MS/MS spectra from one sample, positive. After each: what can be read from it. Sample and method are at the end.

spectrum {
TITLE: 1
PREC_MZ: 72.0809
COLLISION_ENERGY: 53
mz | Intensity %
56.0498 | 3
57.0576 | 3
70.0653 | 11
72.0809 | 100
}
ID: Tentative composition C4H10N+. RT 11.2 min.

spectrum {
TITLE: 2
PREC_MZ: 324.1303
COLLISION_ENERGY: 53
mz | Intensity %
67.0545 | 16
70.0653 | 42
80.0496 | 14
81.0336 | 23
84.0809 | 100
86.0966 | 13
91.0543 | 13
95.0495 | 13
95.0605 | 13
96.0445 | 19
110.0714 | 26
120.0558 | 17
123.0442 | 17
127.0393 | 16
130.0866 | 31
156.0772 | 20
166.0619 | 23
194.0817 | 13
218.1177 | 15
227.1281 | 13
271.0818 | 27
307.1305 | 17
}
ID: By mass alone: 156.0772 C6H10N3O2+, 130.0866 C6H12NO2+, 127.0393 C6H7O3+, 123.0442 C7H7O2+, 120.0558 C6H6N3+, 110.0714 C5H8N3+, 96.0445 C5H6NO+, 95.0605 C5H7N2+, 95.0495 C6H7O+, 91.0543 C7H7+, 86.0966 C5H12N+, 84.0809 C5H10N+, 81.0336 C5H5O+, 80.0496 C5H6N+, 70.0653 C4H8N+, 67.0545 C5H7+. The spectrum may be mixed. RT 11.1 min.

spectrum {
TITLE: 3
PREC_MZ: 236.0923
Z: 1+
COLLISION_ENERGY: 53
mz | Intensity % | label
58.0654 | 8 | C3H8N+
65.0388 | 3 | C5H5+
70.0653 | 3 | C4H8N+
80.0495 | 2 | C5H6N+
81.0337 | 4 | C5H5O+
84.0810 | 3 | C5H10N+
92.0495 | 8 | C6H6N+
108.0445 | 2 | C6H6NO+
118.0654 | 2 | C8H8N+
130.0654 | 2 | C9H8N+
132.0809 | 2 | C9H10N+
134.0713 | 2 | 
162.0666 | 3 | 
170.0602 | 6 | C11H8NO+
186.0554 | 18 | C11H8NO2+
187.0592 | 2 | 
190.0617 | 4 | 
204.0660 | 32 | C11H10NO3+
205.0715 | 7 | 
218.0817 | 2 | C12H12NO3+
218.1025 | 5 | 
236.0924 | 100 | precursor
}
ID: Tentative composition C12H14NO4+. The spectrum may be mixed. RT 11.1 min.

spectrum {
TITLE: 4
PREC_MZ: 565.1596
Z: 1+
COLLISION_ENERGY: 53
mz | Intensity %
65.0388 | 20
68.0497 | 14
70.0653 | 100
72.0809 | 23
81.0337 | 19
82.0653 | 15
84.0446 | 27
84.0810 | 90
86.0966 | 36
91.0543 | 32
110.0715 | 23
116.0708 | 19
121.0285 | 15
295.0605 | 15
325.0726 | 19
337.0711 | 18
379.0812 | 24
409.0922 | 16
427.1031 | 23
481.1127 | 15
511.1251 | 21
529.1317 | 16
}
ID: By mass alone: 116.0708 C5H10NO2+, 110.0715 C5H8N3+, 91.0543 C7H7+, 86.0966 C5H12N+, 84.0810 C5H10N+, 84.0446 C4H6NO+, 82.0653 C5H8N+, 81.0337 C5H5O+, 72.0809 C4H10N+, 70.0653 C4H8N+, 68.0497 C4H6N+, 65.0388 C5H5+. RT 11.1 min.

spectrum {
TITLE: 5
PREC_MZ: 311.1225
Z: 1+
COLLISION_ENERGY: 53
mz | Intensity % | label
67.0545 | 2 | C5H7+
68.0497 | 2 | C4H6N+
69.0338 | 2 | C4H5O+
70.0653 | 7 | C4H8N+
80.0496 | 2 | C5H6N+
81.0336 | 2 | C5H5O+
83.0605 | 2 | C4H7N2+
84.0810 | 10 | C5H10N+
91.0544 | 2 | C7H7+
94.0655 | 2 | C6H8N+
95.0493 | 2 | C6H7O+
95.0605 | 2 | C5H7N2+
110.0713 | 2 | 
113.0211 | 17 | C3H6NaO3+
130.0866 | 2 | C6H12NO2+
221.0902 | 11 | C9H14N2NaO3+
270.0981 | 2 | C12H16NO6+
283.1660 | 3 | 
292.1349 | 2 | 
293.1136 | 3 | 
294.0956 | 3 | C12H17NNaO6+
311.1221 | 100 | precursor
}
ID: C12H20N2NaO6+; most likely C12H20N2O6 as [M+Na]+. No structure assigned. Class: Diazines. Another ion of the same compound would help confirm this. RT 11.1 min.

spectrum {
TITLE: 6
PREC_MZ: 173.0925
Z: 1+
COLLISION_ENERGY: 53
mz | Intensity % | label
57.0450 | 13 | C2H5N2+
58.0654 | 10 | C3H8N+
68.0497 | 16 | C4H6N+
70.0653 | 23 | C4H8N+
71.0606 | 29 | C3H7N2+
81.0449 | 39 | C4H5N2+
82.0526 | 10 | 
82.0652 | 12 | C5H8N+
86.0966 | 48 | C5H12N+
87.0442 | 26 | C4H7O2+
95.0605 | 73 | C5H7N2+
104.0708 | 13 | C4H10NO2+
109.0762 | 23 | C6H9N2+
114.0552 | 14 | C5H8NO2+
125.0712 | 18 | C6H9N2O+
127.0868 | 16 | C6H11N2O+
128.0709 | 63 | C6H10NO2+
128.1072 | 14 | 
132.1022 | 11 | 
137.0712 | 51 | C7H9N2O+
155.0818 | 53 | C7H11N2O2+
173.0925 | 100 | precursor
}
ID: Tentatively 4-(1H-imidazol-5-yl)butane-1,2,3-triol, OCC(O)C(O)Cc1cnc[nH]1 (C7H12N2O3, [M+H]+). RT 11.0 min.
Possible structures for C7H12N2O3 [M+H]+ (probability): 4-(1H-imidazol-5-yl)butane-1,2,3-triol, OCC(O)C(O)Cc1cnc[nH]1, p=65% | not listed, p=35%

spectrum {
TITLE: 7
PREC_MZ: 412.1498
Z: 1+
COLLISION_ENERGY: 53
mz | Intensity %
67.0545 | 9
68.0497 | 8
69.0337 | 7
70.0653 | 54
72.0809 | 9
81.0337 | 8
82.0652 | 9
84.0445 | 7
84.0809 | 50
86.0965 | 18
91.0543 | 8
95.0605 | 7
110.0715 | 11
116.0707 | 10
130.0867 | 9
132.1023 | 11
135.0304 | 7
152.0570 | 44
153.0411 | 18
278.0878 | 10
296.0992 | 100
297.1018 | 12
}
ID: By mass alone: 135.0304 C5H3N4O+, 132.1023 C6H14NO2+, 130.0867 C6H12NO2+, 116.0707 C5H10NO2+, 110.0715 C5H8N3+, 95.0605 C5H7N2+, 91.0543 C7H7+, 86.0965 C5H12N+, 84.0809 C5H10N+, 84.0445 C4H6NO+, 82.0652 C5H8N+, 81.0337 C5H5O+, 72.0809 C4H10N+, 70.0653 C4H8N+, 69.0337 C4H5O+, 68.0497 C4H6N+, 67.0545 C5H7+. The spectrum may be mixed. RT 11.1 min.

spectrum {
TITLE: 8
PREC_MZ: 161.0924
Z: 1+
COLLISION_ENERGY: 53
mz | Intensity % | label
56.0499 | 8 | C3H6N+
68.0497 | 10 | C4H6N+
70.0654 | 25 | C4H8N+
74.0603 | 9 | C3H8NO+
79.0545 | 7 | 
81.0335 | 8 | C5H5O+
84.0446 | 11 | C4H6NO+
86.0602 | 13 | C4H8NO+
89.0387 | 80 | 
90.0551 | 89 | C3H8NO2+
98.0602 | 19 | C5H8NO+
100.0758 | 18 | C5H10NO+
102.0552 | 18 | C4H8NO2+
107.0491 | 8 | 
114.0552 | 100 | C5H8NO2+
114.0916 | 35 | 
115.0871 | 13 | C5H11N2O+
116.0497 | 78 | 
134.0603 | 42 | 
144.0448 | 30 | 
144.0653 | 9 | C6H10NO3+
161.0916 | 25 | precursor
}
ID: C6H13N2O3+; most likely C6H12N2O3 as [M+H]+. No structure assigned. RT 11.0 min.

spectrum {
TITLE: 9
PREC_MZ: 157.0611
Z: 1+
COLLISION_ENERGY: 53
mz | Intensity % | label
60.0561 | 4 | 
70.0653 | 3 | 
81.0449 | 5 | C4H5N2+ from *Cc1c[nH]cn1
82.0527 | 32 | 
83.0605 | 20 | C4H7N2+ from *Cc1c[nH]cn1
110.0602 | 5 | 
110.0715 | 6 | 
111.0554 | 100 | C5H7N2O+
112.0588 | 6 | 
112.0757 | 3 | 
138.0553 | 24 | 
157.0607 | 38 | precursor
}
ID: [M+H]+ of C6H8N2O3, probably O=C(O)C(O)Cc1c[nH]cn1. Class: Azoles. RT 11.1 min.
Possible structures for C6H8N2O3 [M+H]+ (probability): O=C(O)C(O)Cc1c[nH]cn1, p=79% | not listed, p=21%

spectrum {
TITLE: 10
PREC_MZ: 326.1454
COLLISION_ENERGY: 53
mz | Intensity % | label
67.0544 | 7 | C5H7+
68.0497 | 8 | C4H6N+
69.0337 | 9 | C4H5O+
70.0653 | 75 | C4H8N+
80.0496 | 9 | C5H6N+
81.0337 | 11 | C5H5O+
84.0809 | 42 | C5H10N+
85.0286 | 9 | C4H5O2+
91.0543 | 8 | C7H7+
96.0444 | 9 | C5H6NO+
97.0286 | 10 | C5H5O2+
111.0442 | 18 | C6H7O2+
114.0663 | 7 | 
116.0708 | 19 | C5H10NO2+
127.0393 | 8 | C6H7O3+
130.0866 | 9 | C6H12NO2+
166.0614 | 7 | 
212.1035 | 100 | 
273.0977 | 8 | C12H17O7+
282.1457 | 13 | 
291.1083 | 10 | C12H19O8+
309.1445 | 18 | 
}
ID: Tentative composition C12H24NO9+. Another ion of the same compound would help confirm this. The spectrum may be mixed. RT 11.3 min.

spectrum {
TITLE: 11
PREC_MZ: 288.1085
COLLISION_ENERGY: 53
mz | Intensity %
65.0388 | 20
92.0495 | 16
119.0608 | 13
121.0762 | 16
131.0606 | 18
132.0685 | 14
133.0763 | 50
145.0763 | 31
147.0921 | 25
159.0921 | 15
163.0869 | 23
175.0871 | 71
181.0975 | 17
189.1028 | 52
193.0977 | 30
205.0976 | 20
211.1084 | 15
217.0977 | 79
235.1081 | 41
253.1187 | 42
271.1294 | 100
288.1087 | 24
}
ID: By mass alone: 159.0921 C10H11N2+, 147.0921 C9H11N2+, 145.0763 C9H9N2+, 133.0763 C8H9N2+, 131.0606 C8H7N2+, 121.0762 C7H9N2+, 119.0608 C7H7N2+, 92.0495 C6H6N+, 65.0388 C5H5+. RT 11.2 min.

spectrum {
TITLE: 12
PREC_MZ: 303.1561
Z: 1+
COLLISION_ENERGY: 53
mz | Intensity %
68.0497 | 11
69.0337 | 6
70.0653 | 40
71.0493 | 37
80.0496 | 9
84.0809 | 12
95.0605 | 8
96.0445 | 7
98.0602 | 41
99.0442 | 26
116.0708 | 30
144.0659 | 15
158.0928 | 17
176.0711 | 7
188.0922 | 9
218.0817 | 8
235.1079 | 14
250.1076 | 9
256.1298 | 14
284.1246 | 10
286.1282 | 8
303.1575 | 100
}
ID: Candidate ion formulas, none certain: C13H23N2O6+ (score 0.89, explains 86%). If right, neutral C13H22N2O6, [M+H]+. Assuming C13H23N2O6+: fragments: 286.1282 C13H20NO6+, 250.1076 C13H16NO4+, 235.1079 C12H15N2O3+, 218.0817 C12H12NO3+, 188.0922 C8H14NO4+, 176.0711 C10H10NO2+, 144.0659 C6H10NO3+, 116.0708 C5H10NO2+, 99.0442 C5H7O2+, 98.0602 C5H8NO+, 96.0445 C5H6NO+, 95.0605 C5H7N2+, 84.0809 C5H10N+, 80.0496 C5H6N+, 71.0493 C4H7O+, 70.0653 C4H8N+, 69.0337 C4H5O+, 68.0497 C4H6N+. RT 11.2 min.

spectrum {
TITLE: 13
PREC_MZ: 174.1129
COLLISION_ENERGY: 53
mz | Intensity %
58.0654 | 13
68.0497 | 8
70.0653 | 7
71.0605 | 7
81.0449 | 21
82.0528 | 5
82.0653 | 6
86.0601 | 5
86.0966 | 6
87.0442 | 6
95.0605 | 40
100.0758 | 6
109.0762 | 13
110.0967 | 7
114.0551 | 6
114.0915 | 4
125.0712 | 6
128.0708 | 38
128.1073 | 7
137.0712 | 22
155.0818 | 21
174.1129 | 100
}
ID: Tentative composition C8H16NO3+. The spectrum may be mixed. RT 11.2 min.

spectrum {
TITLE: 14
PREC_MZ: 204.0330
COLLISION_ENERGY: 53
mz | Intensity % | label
60.0447 | 7 | C2H6NO+
68.0497 | 6 | C4H6N+
70.0653 | 7 | C4H8N+
81.0336 | 6 | C5H5O+
84.0445 | 15 | C4H6NO+
84.0809 | 15 | C5H10N+
95.0367 | 45 | C5H5NO+•
96.0447 | 15 | C5H6NO+
97.0286 | 11 | C5H5O2+
98.0602 | 5 | C5H8NO+
122.0602 | 6 | C7H8NO+
123.0683 | 5 | C7H9NO+•
126.0552 | 21 | C6H8NO2+
130.0501 | 5 | C5H8NO3+
138.0553 | 5 | C7H8NO2+
140.1073 | 9 | 
142.0502 | 5 | C6H8NO3+
144.0658 | 25 | C6H10NO3+
168.0657 | 8 | 
186.0766 | 22 | 
186.1125 | 6 | 
204.0330 | 100 | precursor
}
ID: Tentative composition C7H10NO4S+. The spectrum may be mixed. RT 11.2 min.

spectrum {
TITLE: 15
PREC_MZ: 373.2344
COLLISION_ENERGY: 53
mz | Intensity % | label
68.0497 | 24 | C4H6N+
70.0653 | 100 | C4H8N+
80.0496 | 20 | C5H6N+
84.0445 | 26 | C4H6NO+
84.0809 | 86 | C5H10N+
86.0966 | 22 | C5H12N+
100.1122 | 26 | C6H14N+
104.1071 | 29 | C5H14NO+
111.0441 | 20 | C6H7O2+
116.0707 | 29 | C5H10NO2+
128.0708 | 25 | C6H10NO2+
138.0661 | 20 | 
182.1544 | 45 | C11H20NO+
184.0639 | 51 | C11H8N2O+•
194.0934 | 32 | C11H14O3+•
210.1494 | 88 | C12H20NO2+
212.1042 | 46 | C11H16O4+•
228.1597 | 25 | C12H22NO3+
240.0985 | 19 | 
337.2125 | 47 | C18H29N2O4+
355.2234 | 52 | C18H31N2O5+
356.1447 | 50 | 
}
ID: C18H33N2O6+; most likely C18H32N2O6 as [M+H]+. No structure assigned. RT 11.3 min.
Possible structures for C18H32N2O6 [M+H]+ (probability): O=C(O)CCCCC(=O)NCCCCCCNC(=O)CCCCC(=O)O, p=25% | not listed, p=75%

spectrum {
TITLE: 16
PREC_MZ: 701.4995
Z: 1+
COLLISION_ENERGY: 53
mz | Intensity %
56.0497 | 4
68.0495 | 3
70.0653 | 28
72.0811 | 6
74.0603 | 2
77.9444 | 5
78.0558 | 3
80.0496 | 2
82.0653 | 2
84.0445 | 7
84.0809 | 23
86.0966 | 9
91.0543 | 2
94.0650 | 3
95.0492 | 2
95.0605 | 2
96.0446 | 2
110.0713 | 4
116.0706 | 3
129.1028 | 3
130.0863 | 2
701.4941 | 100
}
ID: By mass alone: 130.0863 C6H12NO2+, 129.1028 C6H13N2O+, 116.0706 C5H10NO2+, 110.0713 C5H8N3+, 96.0446 C5H6NO+, 95.0605 C5H7N2+, 95.0492 C6H7O+, 94.0650 C6H8N+, 91.0543 C7H7+, 86.0966 C5H12N+, 84.0809 C5H10N+, 84.0445 C4H6NO+, 82.0653 C5H8N+, 80.0496 C5H6N+, 74.0603 C3H8NO+, 72.0811 C4H10N+, 70.0653 C4H8N+, 68.0495 C4H6N+, 56.0497 C3H6N+. RT 11.3 min.

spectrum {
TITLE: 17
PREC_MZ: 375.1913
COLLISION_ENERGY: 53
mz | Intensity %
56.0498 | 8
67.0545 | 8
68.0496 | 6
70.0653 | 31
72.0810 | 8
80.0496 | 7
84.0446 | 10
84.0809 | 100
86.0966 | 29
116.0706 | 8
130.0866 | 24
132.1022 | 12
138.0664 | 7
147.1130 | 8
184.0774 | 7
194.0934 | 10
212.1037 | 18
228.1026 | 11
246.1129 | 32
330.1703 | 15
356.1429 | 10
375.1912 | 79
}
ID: Candidate ion formulas, none certain: C14H28N6O4P+ (score 0.22, explains 93%); C20H27N2O5+ (score 0.15, explains 84%). Mass differences fit CH3NO to 330.1703. By mass alone: 147.1130 C6H15N2O2+, 138.0664 C6H8N3O+, 132.1022 C6H14NO2+, 130.0866 C6H12NO2+, 116.0706 C5H10NO2+, 86.0966 C5H12N+, 84.0809 C5H10N+, 84.0446 C4H6NO+, 80.0496 C5H6N+, 72.0810 C4H10N+, 70.0653 C4H8N+, 68.0496 C4H6N+, 67.0545 C5H7+, 56.0498 C3H6N+. RT 11.2 min.

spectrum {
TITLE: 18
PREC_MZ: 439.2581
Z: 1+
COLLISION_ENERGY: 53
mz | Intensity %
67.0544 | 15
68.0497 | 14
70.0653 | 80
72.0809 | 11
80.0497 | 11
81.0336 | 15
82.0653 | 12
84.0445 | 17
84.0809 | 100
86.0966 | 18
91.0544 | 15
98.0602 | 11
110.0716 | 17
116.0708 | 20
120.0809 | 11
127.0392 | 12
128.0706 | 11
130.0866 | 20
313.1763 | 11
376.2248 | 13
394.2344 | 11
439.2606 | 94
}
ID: By mass alone: 130.0866 C6H12NO2+, 128.0706 C6H10NO2+, 127.0392 C6H7O3+, 120.0809 C8H10N+, 116.0708 C5H10NO2+, 110.0716 C5H8N3+, 98.0602 C5H8NO+, 91.0544 C7H7+, 86.0966 C5H12N+, 84.0809 C5H10N+, 84.0445 C4H6NO+, 82.0653 C5H8N+, 81.0336 C5H5O+, 80.0497 C5H6N+, 72.0809 C4H10N+, 70.0653 C4H8N+, 68.0497 C4H6N+, 67.0544 C5H7+. The spectrum may be mixed. RT 11.3 min.

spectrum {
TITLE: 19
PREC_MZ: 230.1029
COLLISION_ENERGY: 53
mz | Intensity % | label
68.0497 | 15 | C4H6N+
69.0337 | 17 | C4H5O+
70.0653 | 100 | C4H8N+
74.0602 | 16 | C3H8NO+
81.0337 | 13 | C5H5O+
84.0809 | 14 | C5H10N+
86.0601 | 22 | C4H8NO+
87.0442 | 12 | C4H7O2+
94.0653 | 13 | C6H8N+
114.0663 | 45 | 
115.0867 | 10 | 
138.0553 | 13 | C7H8NO2+
142.0866 | 13 | C7H12NO2+
152.0710 | 21 | C8H10NO2+
164.0708 | 30 | C9H10NO2+
166.0865 | 11 | C9H12NO2+
177.0548 | 12 | C10H9O3+
184.1099 | 22 | 
186.1030 | 20 | 
194.0790 | 21 | 
212.0915 | 22 | C10H14NO4+
212.1052 | 14 | 
}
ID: Tentative composition C10H16NO5+. The call may need more than this one scan. The spectrum may be mixed. RT 11.1 min.

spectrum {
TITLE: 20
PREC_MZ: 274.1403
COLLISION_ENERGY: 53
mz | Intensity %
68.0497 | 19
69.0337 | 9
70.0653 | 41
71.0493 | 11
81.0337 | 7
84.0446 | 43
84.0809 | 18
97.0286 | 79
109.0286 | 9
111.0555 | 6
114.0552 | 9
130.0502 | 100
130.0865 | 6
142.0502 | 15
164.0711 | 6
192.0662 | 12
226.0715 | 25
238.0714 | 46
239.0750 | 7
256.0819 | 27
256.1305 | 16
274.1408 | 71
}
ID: By mass alone: 142.0502 C6H8NO3+, 130.0865 C6H12NO2+, 130.0502 C5H8NO3+, 114.0552 C5H8NO2+, 111.0555 C5H7N2O+, 109.0286 C6H5O2+, 97.0286 C5H5O2+, 84.0809 C5H10N+, 84.0446 C4H6NO+, 81.0337 C5H5O+, 71.0493 C4H7O+, 70.0653 C4H8N+, 69.0337 C4H5O+, 68.0497 C4H6N+. The spectrum may be mixed. RT 11.2 min.

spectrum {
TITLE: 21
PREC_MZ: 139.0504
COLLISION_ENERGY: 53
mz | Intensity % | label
56.9651 | 16 | 
66.0341 | 11 | C4H4N+
68.0497 | 4 | C4H6N+
74.0868 | 2 | 
92.1104 | 20 | 
93.0449 | 38 | C5H5N2+
95.0605 | 16 | C5H7N2+
97.0397 | 2 | 
121.0399 | 67 | C6H5N2O+
122.0434 | 4 | 
139.0505 | 100 | precursor
}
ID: [M+H]+ of C6H6N2O2, probably Urocanic acid, O=C(O)C=Cc1cnc[nH]1. Class: Azoles. RT 11.3 min.
Possible structures for C6H6N2O2 [M+H]+ (probability): Urocanic acid, O=C(O)C=Cc1cnc[nH]1, p=77% | not listed, p=23%

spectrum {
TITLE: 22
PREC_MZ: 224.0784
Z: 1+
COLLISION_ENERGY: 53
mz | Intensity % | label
110.0351 | 5 | C4H4N3O+
135.0303 | 5 | C5H3N4O+
152.0457 | 4 | C6H6N3O2+
153.0410 | 15 | C5H5N4O2+
178.0728 | 100 | C7H8N5O+
179.0567 | 3 | 
179.0758 | 8 | 
224.0775 | 43 | precursor
}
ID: [M+H]+ of C8H9N5O3; a weak lead is N2-Carboxyethyl-guanine, O=C(O)CCNc1nc2nc[nH]c2c(=O)[nH]1 or something close to it. RT 11.2 min.
Possible structures for C8H9N5O3 [M+H]+ (probability): 2-[(6-oxo-1,7-dihydropurin-2-yl)amino]propanoic acid, CC(Nc1nc2nc[nH]c2c(=O)[nH]1)C(=O)O, p=30% | N2-Carboxyethyl-guanine, O=C(O)CCNc1nc2nc[nH]c2c(=O)[nH]1, p=24% | not listed, p=46%

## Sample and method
Study organism: Mus musculus
MS platform: Thermo Q Exactive Orbitrap
Study design: Germ-free NOD mice were colonized with stool microbiota from human trial participants who did or did not respond to short-chain fatty acid biotherapy. Stool metabolomes of the pups were compared between mice receiving responder and non-responder microbiota.
Sample metadata: chromatography: HILIC; Merck SeQuant ZIC-pHILIC (150 x 2.1mm,5um); material: Feces
Project: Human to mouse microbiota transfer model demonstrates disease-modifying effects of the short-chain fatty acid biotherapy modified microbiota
